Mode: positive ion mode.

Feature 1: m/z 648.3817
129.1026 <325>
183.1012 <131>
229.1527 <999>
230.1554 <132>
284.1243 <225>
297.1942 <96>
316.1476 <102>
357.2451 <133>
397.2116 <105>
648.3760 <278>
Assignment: Small ions: 129.1026 C6H13N2O+. RT = 202 s

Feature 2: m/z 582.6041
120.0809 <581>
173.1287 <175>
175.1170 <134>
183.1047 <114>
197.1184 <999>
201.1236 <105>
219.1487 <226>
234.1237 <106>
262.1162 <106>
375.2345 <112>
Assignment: Small ions: 173.1287 C8H17N2O2+, 120.0809 C8H10N+. Often a marker: 120.0809 (phenylalanine immonium); isomers are possible. RT = 203 s

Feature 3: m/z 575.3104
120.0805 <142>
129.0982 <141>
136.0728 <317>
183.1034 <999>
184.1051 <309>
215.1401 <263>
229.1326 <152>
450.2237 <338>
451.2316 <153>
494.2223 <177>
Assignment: Small ions: 120.0805 C8H10N+. RT = 191 s

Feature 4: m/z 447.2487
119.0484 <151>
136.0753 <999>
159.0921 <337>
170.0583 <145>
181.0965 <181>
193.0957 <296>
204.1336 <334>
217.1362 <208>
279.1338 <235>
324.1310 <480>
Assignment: Small ions: 159.0921 C10H11N2+. Often a marker: 159.0921 (tryptophan immonium); isomers are possible. RT = 195 s

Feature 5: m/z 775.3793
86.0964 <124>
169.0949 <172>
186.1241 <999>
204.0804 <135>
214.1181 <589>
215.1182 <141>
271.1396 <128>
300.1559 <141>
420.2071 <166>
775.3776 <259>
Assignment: Small ions: 86.0964 C5H12N+. RT = 189 s

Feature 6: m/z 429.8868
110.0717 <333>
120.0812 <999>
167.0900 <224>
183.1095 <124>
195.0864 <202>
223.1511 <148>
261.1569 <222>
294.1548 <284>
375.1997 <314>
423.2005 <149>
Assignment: Small ions: 120.0812 C8H10N+. Often a marker: 120.0812 (phenylalanine immonium); isomers are possible. RT = 204 s

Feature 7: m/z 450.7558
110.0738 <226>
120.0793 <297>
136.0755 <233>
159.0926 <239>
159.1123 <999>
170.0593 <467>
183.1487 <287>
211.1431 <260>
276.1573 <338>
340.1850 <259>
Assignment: Small ions: 136.0755 C8H10NO+. Often a marker: 136.0755 (tyrosine immonium); isomers are possible. RT = 191 s

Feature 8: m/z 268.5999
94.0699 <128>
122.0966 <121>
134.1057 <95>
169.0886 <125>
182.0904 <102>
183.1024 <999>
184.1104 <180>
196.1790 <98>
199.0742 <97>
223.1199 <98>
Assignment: Not annotated. RT = 193 s

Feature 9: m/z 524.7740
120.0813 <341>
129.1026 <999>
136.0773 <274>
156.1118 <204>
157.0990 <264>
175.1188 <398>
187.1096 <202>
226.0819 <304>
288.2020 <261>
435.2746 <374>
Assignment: Small ions: 129.1026 C6H13N2O+, 120.0813 C8H10N+. Often a marker: 120.0813 (phenylalanine immonium); isomers are possible. RT = 194 s

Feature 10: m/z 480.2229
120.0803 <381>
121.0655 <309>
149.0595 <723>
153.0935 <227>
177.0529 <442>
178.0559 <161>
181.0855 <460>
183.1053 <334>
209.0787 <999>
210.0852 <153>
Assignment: Small ions: 120.0803 C8H10N+. Often a marker: 120.0803 (phenylalanine immonium); isomers are possible. RT = 192 s

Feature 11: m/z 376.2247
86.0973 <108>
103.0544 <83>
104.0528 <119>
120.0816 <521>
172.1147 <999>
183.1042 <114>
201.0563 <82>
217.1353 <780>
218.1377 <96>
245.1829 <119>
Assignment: Best ion formula, uncertain: C17H34N3O4S+. A better scan would help confirm this. RT = 202 s.
Peaks:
m/z 172.1147 C9H18NS+
m/z 120.0816 C8H10N+
m/z 104.0528 C4H10NS+
m/z 103.0544 C8H7+
m/z 86.0973 C5H12N+
Candidates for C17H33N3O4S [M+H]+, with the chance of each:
0.10 Met-Leu-Leu, CSCCC(N)C(=O)NC(CC(C)C)C(=O)NC(CC(C)C)C(=O)O
0.08 Met-Ile-Ile, CCC(C)C(NC(=O)C(NC(=O)C(N)CCSC)C(C)CC)C(=O)O
0.06 Met-Ile-Leu, CCC(C)C(NC(=O)C(N)CCSC)C(=O)NC(CC(C)C)C(=O)O
0.03 Leu-Met-Leu, CSCCC(NC(=O)C(N)CC(C)C)C(=O)NC(CC(C)C)C(=O)O
0.03 Met-Leu-Ile, CCC(C)C(NC(=O)C(CC(C)C)NC(=O)C(N)CCSC)C(=O)O
0.70 something else

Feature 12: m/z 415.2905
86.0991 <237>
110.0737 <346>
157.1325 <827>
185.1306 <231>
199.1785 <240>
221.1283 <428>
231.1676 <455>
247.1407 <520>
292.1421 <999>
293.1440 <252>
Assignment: Best ion formula, uncertain: C20H39N4O5+. A better scan would help confirm this. RT = 204 s

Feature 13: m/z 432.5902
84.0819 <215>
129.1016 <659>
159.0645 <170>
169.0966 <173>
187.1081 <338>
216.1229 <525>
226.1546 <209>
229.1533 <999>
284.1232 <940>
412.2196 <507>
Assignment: Unassigned. RT = 202 s

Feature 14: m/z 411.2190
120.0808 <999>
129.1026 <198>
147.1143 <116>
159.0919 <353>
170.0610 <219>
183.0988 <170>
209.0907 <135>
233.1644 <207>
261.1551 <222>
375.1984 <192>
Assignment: C23H28FN4O2+; most likely C23H27FN4O2 as [M+H]+. No structure assigned. RT = 197 s.
Peaks:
m/z 375.1984 C23H24FN4+ (2 H2O lost)
m/z 233.1644 C14H21N2O+
m/z 170.0610 C8H9FNO2+
m/z 129.1026 C6H13N2O+
m/z 120.0808 C8H10N+
Candidates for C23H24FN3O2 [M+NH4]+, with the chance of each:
0.19 Pirenperone, Cc1nc2ccccn2c(=O)c1CCN1CCC(C(=O)c2ccc(F)cc2)CC1
0.81 something else

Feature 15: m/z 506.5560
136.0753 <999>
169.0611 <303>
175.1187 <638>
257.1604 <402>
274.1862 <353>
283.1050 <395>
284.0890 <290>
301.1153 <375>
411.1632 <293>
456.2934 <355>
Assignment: Small ions: 169.0611 C7H9N2O3+. RT = 190 s

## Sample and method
Organism: Mus musculus
Instrument: impact
This injection: material: caecum tissue; health: healthy; method: C18 RP-UHPLC, Bruker Maxis Impact, positive ESI; extract: methanol-water (1:1)
Study: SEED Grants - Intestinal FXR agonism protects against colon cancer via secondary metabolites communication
